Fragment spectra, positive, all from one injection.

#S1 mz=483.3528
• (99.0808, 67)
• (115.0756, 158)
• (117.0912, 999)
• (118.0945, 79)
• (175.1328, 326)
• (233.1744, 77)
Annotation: [M+H]+ of C24H50O9; best candidate, uncertain: PPG (8), CC(O)COC(C)COC(C)COC(C)COC(C)COC(C)COC(C)COC(C)CO. Likely class: Organooxygen compounds. (p = 0.63). Eluted at 3.9 min.
Chance of each structure for C24H50O9 [M+H]+: PPG (8), CC(O)COC(C)COC(C)COC(C)COC(C)COC(C)COC(C)COC(C)CO 0.63; CC(O)COC(C)COC(C)COC(C)COCC(C)OCC(C)OCC(C)OCC(C)O 0.06; OCCCOCCCOCCCOCCCOCCCOCCCOCCCOCCCO 0.06; none of these 0.25
Annotated peaks: 233.1744 = C12H25O4+; 175.1328 = C9H19O3+; 117.0912 = C6H13O2+; 115.0756 = C6H11O2+; 99.0808 = C6H11O+

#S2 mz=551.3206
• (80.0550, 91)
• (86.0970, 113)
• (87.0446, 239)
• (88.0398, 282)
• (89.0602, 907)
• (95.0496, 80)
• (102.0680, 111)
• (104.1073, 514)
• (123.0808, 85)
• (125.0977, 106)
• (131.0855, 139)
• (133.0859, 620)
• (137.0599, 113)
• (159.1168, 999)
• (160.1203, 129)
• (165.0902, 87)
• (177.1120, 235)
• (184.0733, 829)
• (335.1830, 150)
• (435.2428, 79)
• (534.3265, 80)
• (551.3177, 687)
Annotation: Low-mass fragments fit 159.1168 C12H15+, 131.0855 C10H11+, 123.0808 C8H11O+, 104.1073 C5H14NO+, 95.0496 C6H7O+, 89.0602 C4H9O2+, 88.0398 C3H6NO2+, 87.0446 C4H7O2+, 86.0970 C5H12N+. Often a marker: 104.1073 (choline), 89.0602 (polyethylene glycol unit); isomers are possible. Formula: undetermined. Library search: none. Eluted at 4.0 min.

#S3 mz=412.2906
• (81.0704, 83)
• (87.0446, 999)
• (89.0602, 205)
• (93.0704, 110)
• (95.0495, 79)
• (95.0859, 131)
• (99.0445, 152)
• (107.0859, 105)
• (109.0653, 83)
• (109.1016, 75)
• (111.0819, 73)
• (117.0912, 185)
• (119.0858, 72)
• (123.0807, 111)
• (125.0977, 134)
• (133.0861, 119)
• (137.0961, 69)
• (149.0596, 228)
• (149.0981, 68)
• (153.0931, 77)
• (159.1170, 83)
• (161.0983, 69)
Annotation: Ion C19H42NO8+, likely [M+NH4]+ of C19H38O8; structure open. (p = 0.77). Eluted at 4.0 min.
Annotated peaks: 159.1170 = C12H15+; 149.0596 = C9H9O2+; 137.0961 = C9H13O+; 123.0807 = C8H11O+; 119.0858 = C9H11+; 117.0912 = C6H13O2+; 109.1016 = C8H13+; 109.0653 = C7H9O+; 107.0859 = C8H11+; 99.0445 = C5H7O2+; 95.0859 = C7H11+; 95.0495 = C6H7O+; 93.0704 = C7H9+; 89.0602 = C4H9O2+; 87.0446 = C4H7O2+; 81.0704 = C6H9+

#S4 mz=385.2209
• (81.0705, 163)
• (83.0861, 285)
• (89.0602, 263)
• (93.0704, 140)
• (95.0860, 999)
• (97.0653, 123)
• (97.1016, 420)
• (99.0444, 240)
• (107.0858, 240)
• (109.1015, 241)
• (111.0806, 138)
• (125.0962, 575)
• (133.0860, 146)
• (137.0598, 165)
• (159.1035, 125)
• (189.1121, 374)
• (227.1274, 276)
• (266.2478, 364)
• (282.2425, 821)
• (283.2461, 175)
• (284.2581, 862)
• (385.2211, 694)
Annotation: Tentative composition C20H33O7+. Another ion of the same compound would help confirm this. (p = 0.75). Eluted at 4.0 min.
Annotated peaks: 385.2211 = C20H33O7+ (precursor); 227.1274 = C12H19O4+; 189.1121 = C9H17O4+; 137.0598 = C8H9O2+; 125.0962 = C8H13O+; 111.0806 = C7H11O+; 109.1015 = C8H13+; 107.0858 = C8H11+; 99.0444 = C5H7O2+; 97.1016 = C7H13+; 97.0653 = C6H9O+; 95.0860 = C7H11+; 93.0704 = C7H9+; 89.0602 = C4H9O2+; 83.0861 = C6H11+; 81.0705 = C6H9+

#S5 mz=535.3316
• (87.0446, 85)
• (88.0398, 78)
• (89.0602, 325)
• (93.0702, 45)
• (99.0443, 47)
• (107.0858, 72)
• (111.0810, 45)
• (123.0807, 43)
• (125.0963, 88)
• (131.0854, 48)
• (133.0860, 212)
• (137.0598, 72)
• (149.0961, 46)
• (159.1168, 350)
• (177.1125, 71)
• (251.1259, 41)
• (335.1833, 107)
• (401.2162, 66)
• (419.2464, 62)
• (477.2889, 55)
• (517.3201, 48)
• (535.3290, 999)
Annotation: Neutral losses: H2O to 517.3201. Low-mass fragments fit 159.1168 C12H15+, 149.0961 C10H13O+, 131.0854 C10H11+, 125.0963 C8H13O+, 123.0807 C8H11O+, 111.0810 C7H11O+, 107.0858 C8H11+, 99.0443 C5H7O2+, 93.0702 C7H9+, 89.0602 C4H9O2+, 88.0398 C3H6NO2+, 87.0446 C4H7O2+. Often a marker: 89.0602 (polyethylene glycol unit); isomers are possible. Formula: undetermined. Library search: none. Eluted at 4.1 min.

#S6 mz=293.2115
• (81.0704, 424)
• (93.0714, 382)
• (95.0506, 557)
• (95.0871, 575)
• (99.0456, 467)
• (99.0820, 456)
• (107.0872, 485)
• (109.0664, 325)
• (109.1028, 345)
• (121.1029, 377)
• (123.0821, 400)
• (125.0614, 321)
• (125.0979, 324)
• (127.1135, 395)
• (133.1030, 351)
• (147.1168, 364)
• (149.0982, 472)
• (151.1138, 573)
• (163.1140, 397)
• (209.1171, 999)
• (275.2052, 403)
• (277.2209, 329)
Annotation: Low-mass fragments fit 147.1168 C11H15+, 81.0704 C6H9+. Formula: undetermined. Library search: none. Eluted at 4.1 min.

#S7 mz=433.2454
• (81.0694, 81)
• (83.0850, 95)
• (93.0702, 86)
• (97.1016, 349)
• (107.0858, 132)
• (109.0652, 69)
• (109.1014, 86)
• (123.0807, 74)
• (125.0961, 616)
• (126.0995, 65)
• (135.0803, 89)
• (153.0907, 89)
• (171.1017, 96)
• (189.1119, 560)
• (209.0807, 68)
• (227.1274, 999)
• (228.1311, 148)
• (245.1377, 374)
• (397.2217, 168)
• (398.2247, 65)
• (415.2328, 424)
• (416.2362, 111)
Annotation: Probably not a sample metabolite as such: magnesium adduct ion, MgC18H39N3O5S+. (p = 0.54). Eluted at 4.1 min.

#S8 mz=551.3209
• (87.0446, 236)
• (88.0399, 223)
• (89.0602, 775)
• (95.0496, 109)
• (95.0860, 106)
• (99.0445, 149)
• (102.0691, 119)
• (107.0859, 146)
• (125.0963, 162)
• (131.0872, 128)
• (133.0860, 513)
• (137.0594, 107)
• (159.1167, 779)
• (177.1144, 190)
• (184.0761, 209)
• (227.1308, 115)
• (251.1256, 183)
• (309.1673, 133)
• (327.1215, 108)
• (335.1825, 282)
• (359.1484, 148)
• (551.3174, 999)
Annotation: Low-mass fragments fit 159.1167 C12H15+, 125.0963 C8H13O+, 107.0859 C8H11+, 99.0445 C5H7O2+, 95.0860 C7H11+, 95.0496 C6H7O+, 89.0602 C4H9O2+, 88.0399 C3H6NO2+, 87.0446 C4H7O2+. Often a marker: 89.0602 (polyethylene glycol unit); isomers are possible. Formula: undetermined. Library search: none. Eluted at 4.1 min.

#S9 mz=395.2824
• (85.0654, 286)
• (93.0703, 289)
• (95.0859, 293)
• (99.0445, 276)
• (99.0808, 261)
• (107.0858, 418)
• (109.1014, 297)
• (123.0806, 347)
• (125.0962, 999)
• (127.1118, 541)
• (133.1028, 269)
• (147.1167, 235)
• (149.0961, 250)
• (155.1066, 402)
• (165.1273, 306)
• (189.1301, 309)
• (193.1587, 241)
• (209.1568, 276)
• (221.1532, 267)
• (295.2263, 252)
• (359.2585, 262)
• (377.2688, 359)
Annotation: Low-mass fragments fit 147.1167 C11H15+, 127.1118 C8H15O+, 125.0962 C8H13O+, 123.0806 C8H11O+, 109.1014 C8H13+, 107.0858 C8H11+, 99.0808 C6H11O+, 99.0445 C5H7O2+, 95.0859 C7H11+, 93.0703 C7H9+, 85.0654 C5H9O+. Ranked ion formulas (unconfirmed): C20H43O5S+ 0.16. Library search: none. Eluted at 4.1 min.

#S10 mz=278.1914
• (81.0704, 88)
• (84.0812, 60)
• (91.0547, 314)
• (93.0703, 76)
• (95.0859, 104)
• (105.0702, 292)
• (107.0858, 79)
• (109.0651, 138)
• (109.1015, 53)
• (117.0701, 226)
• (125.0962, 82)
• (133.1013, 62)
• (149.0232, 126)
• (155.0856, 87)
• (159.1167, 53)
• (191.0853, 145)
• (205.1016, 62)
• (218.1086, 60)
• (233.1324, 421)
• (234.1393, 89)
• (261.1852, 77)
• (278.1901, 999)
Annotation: Tentative composition C20H24N+. (p = 0.87). Eluted at 4.1 min.
Annotated peaks: 278.1901 = C20H24N+ (precursor); 234.1393 = C18H18+•; 233.1324 = C18H17+ (C2H7N lost); 218.1086 = C17H14+•; 205.1016 = C16H13+ (C4H11N lost); 191.0853 = C15H11+ (C5H13N lost); 159.1167 = C12H15+; 155.0856 = C12H11+; 117.0701 = C9H9+; 109.1015 = C8H13+; 107.0858 = C8H11+; 105.0702 = C8H9+; 95.0859 = C7H11+; 93.0703 = C7H9+; 91.0547 = C7H7+; 84.0812 = C5H10N+; 81.0704 = C6H9+

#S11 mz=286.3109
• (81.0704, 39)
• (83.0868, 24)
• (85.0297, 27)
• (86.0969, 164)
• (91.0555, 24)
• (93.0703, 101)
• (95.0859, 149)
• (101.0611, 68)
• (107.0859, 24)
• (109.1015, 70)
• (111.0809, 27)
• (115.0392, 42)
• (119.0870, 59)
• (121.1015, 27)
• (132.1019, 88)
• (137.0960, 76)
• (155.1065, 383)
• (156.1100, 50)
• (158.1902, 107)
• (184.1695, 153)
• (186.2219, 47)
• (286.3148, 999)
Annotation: Low-mass fragments fit 158.1902 C10H24N+, 86.0969 C5H12N+, 81.0704 C6H9+. Often a marker: 86.0969 (leucine or isoleucine immonium); isomers are possible. Formula: undetermined. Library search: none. Eluted at 4.1 min.

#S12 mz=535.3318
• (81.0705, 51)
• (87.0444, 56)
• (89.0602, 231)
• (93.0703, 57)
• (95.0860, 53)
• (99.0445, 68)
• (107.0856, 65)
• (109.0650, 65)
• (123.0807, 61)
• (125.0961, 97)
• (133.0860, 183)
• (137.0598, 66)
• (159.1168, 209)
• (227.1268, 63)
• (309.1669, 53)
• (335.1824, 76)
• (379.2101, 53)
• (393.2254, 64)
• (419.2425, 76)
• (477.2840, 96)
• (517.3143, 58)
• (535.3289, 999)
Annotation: Low-mass fragments fit 159.1168 C12H15+, 125.0961 C8H13O+, 123.0807 C8H11O+, 109.0650 C7H9O+, 107.0856 C8H11+, 99.0445 C5H7O2+, 95.0860 C7H11+, 93.0703 C7H9+, 89.0602 C4H9O2+, 87.0444 C4H7O2+, 81.0705 C6H9+. Often a marker: 89.0602 (polyethylene glycol unit); isomers are possible. Formula: undetermined. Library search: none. Eluted at 4.1 min.

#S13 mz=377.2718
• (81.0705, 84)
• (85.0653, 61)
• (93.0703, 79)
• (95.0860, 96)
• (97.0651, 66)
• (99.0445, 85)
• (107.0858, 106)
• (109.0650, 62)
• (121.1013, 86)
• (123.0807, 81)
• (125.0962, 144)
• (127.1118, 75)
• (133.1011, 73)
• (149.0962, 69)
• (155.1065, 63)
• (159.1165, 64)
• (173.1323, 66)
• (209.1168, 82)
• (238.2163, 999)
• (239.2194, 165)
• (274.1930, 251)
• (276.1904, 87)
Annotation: Low-mass fragments fit 173.1323 C13H17+, 159.1165 C12H15+, 149.0962 C10H13O+, 127.1118 C8H15O+, 125.0962 C8H13O+, 123.0807 C8H11O+, 121.1013 C9H13+, 109.0650 C7H9O+, 107.0858 C8H11+, 99.0445 C5H7O2+, 97.0651 C6H9O+, 95.0860 C7H11+, 93.0703 C7H9+, 85.0653 C5H9O+, 81.0705 C6H9+. Formula: undetermined. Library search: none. Eluted at 4.1 min.

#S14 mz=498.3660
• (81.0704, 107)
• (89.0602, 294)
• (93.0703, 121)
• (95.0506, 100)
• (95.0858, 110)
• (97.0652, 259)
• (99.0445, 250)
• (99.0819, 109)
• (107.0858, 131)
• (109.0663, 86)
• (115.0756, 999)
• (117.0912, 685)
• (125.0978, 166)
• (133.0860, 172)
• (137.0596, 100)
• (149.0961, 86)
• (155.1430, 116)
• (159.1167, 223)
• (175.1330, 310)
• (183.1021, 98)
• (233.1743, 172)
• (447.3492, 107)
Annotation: Tentative composition C24H52NO9+. (p = 0.76). Eluted at 4.2 min.
Annotated peaks: 233.1743 = C12H25O4+; 183.1021 = C10H15O3+; 175.1330 = C9H19O3+; 159.1167 = C12H15+; 155.1430 = C10H19O+; 149.0961 = C10H13O+; 137.0596 = C8H9O2+; 117.0912 = C6H13O2+; 115.0756 = C6H11O2+; 107.0858 = C8H11+; 99.0445 = C5H7O2+; 97.0652 = C6H9O+; 95.0858 = C7H11+; 93.0703 = C7H9+; 89.0602 = C4H9O2+; 81.0704 = C6H9+

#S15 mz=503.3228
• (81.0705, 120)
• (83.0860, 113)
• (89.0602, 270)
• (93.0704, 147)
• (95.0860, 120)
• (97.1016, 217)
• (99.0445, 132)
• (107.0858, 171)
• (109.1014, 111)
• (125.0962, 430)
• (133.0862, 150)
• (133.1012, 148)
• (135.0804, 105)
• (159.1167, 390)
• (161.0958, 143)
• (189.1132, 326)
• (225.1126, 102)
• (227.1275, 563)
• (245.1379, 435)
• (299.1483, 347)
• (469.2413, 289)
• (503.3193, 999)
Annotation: Low-mass fragments fit 159.1167 C12H15+, 125.0962 C8H13O+, 109.1014 C8H13+, 107.0858 C8H11+, 99.0445 C5H7O2+, 97.1016 C7H13+, 95.0860 C7H11+, 93.0704 C7H9+, 89.0602 C4H9O2+, 83.0860 C6H11+, 81.0705 C6H9+. Often a marker: 89.0602 (polyethylene glycol unit); isomers are possible. Ranked ion formulas (unconfirmed): C26H47O9+ 0.22. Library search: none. Eluted at 4.2 min.

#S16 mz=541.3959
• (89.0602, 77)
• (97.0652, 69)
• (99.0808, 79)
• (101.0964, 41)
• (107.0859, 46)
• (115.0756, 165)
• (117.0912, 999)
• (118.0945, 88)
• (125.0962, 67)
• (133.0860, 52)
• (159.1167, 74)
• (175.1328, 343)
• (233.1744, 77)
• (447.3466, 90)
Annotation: [M+H]+ of C27H56O10; best candidate, uncertain: PPG (9), CC(O)COC(C)COC(C)COC(C)COC(C)COC(C)COC(C)COC(C)COC(C)CO. Likely class: Organooxygen compounds. (p = 0.64). Eluted at 4.2 min.
Chance of each structure for C27H56O10 [M+H]+: PPG (9), CC(O)COC(C)COC(C)COC(C)COC(C)COC(C)COC(C)COC(C)COC(C)CO 0.64; none of these 0.36
Annotated peaks: 233.1744 = C12H25O4+; 175.1328 = C9H19O3+; 159.1167 = C12H15+; 125.0962 = C8H13O+; 117.0912 = C6H13O2+; 115.0756 = C6H11O2+; 107.0859 = C8H11+; 101.0964 = C6H13O+; 99.0808 = C6H11O+; 97.0652 = C6H9O+; 89.0602 = C4H9O2+

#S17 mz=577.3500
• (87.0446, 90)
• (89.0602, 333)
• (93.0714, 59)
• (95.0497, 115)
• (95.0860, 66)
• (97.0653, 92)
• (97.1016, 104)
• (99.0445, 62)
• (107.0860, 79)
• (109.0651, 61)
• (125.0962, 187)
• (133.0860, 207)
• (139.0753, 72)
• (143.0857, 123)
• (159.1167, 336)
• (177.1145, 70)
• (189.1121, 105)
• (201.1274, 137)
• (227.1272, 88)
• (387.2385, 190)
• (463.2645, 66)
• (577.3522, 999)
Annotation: Low-mass fragments fit 159.1167 C12H15+, 143.0857 C11H11+, 125.0962 C8H13O+, 109.0651 C7H9O+, 107.0860 C8H11+, 99.0445 C5H7O2+, 97.1016 C7H13+, 97.0653 C6H9O+, 95.0860 C7H11+, 95.0497 C6H7O+, 89.0602 C4H9O2+, 87.0446 C4H7O2+. Often a marker: 89.0602 (polyethylene glycol unit); isomers are possible. Formula: undetermined. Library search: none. Eluted at 4.2 min.

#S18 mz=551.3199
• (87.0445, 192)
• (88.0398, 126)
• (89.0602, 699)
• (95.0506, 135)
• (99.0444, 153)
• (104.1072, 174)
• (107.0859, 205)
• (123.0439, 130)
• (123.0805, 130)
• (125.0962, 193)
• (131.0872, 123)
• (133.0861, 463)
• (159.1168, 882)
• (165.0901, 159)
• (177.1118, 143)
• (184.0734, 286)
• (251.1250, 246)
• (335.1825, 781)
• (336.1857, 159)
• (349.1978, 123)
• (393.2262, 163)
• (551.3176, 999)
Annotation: Low-mass fragments fit 159.1168 C12H15+, 125.0962 C8H13O+, 123.0805 C8H11O+, 107.0859 C8H11+, 104.1072 C5H14NO+, 99.0444 C5H7O2+, 89.0602 C4H9O2+, 88.0398 C3H6NO2+, 87.0445 C4H7O2+. Often a marker: 104.1072 (choline), 89.0602 (polyethylene glycol unit); isomers are possible. Formula: undetermined. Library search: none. Eluted at 4.2 min.

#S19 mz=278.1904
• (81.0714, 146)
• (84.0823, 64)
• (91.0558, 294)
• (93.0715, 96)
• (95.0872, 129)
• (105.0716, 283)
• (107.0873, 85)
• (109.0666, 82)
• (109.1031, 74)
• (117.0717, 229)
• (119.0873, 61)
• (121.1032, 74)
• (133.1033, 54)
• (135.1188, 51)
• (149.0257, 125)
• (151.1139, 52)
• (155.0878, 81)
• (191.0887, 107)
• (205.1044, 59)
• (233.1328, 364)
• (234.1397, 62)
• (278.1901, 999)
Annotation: Ion formula C20H24N+; adduct and structure open. This scan alone may not settle the call. Eluted at 4.2 min.

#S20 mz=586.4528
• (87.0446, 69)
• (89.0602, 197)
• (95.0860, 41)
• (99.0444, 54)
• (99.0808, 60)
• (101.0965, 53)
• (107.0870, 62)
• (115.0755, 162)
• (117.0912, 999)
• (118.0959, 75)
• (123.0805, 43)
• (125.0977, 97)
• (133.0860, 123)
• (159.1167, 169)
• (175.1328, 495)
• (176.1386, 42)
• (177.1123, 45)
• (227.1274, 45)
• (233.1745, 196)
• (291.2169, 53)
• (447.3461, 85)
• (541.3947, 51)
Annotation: Tentative composition C29H64NO10+. This spectrum alone may not be enough to confirm it. (p = 0.51). Eluted at 4.2 min.
Annotated peaks: 541.3947 = C27H57O10+ (C2H7N lost); 291.2169 = C15H31O5+; 233.1745 = C12H25O4+; 227.1274 = C12H19O4+; 177.1123 = C8H17O4+; 175.1328 = C9H19O3+; 159.1167 = C12H15+; 123.0805 = C8H11O+; 117.0912 = C6H13O2+; 115.0755 = C6H11O2+; 101.0965 = C6H13O+; 99.0808 = C6H11O+; 99.0444 = C5H7O2+; 95.0860 = C7H11+; 89.0602 = C4H9O2+; 87.0446 = C4H7O2+

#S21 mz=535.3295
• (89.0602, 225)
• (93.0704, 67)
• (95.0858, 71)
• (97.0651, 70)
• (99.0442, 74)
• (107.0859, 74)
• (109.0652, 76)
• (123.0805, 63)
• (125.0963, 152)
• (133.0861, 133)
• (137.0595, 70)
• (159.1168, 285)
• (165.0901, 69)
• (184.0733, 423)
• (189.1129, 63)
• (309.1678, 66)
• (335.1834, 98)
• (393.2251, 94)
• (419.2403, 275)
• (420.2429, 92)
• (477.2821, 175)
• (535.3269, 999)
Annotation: Low-mass fragments fit 159.1168 C12H15+, 125.0963 C8H13O+, 123.0805 C8H11O+, 109.0652 C7H9O+, 107.0859 C8H11+, 99.0442 C5H7O2+, 97.0651 C6H9O+, 95.0858 C7H11+, 93.0704 C7H9+, 89.0602 C4H9O2+. Often a marker: 89.0602 (polyethylene glycol unit); isomers are possible. Formula: undetermined. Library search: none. Eluted at 4.2 min.

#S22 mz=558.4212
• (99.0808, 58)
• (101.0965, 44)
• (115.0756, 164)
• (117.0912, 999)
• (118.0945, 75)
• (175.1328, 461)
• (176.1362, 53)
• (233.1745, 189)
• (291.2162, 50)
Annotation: [M+NH4]+ of C27H56O10; best candidate, uncertain: PPG (9), CC(O)COC(C)COC(C)COC(C)COC(C)COC(C)COC(C)COC(C)COC(C)CO. Likely class: Organooxygen compounds. (p = 0.67). Eluted at 4.2 min.
Chance of each structure for C27H56O10 [M+NH4]+: PPG (9), CC(O)COC(C)COC(C)COC(C)COC(C)COC(C)COC(C)COC(C)COC(C)CO 0.67; none of these 0.33
Annotated peaks: 291.2162 = C15H31O5+; 233.1745 = C12H25O4+; 175.1328 = C9H19O3+; 117.0912 = C6H13O2+; 115.0756 = C6H11O2+; 101.0965 = C6H13O+; 99.0808 = C6H11O+

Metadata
Source given for the study: drinking fountain
Acquired on: Q Exactive
Preparation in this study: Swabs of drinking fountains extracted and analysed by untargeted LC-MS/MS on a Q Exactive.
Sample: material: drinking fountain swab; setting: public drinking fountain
Dataset: Wide MS Course Human Habitat Group 5
Keywords: Metabolomics, Meta-metabolimcs
Accession: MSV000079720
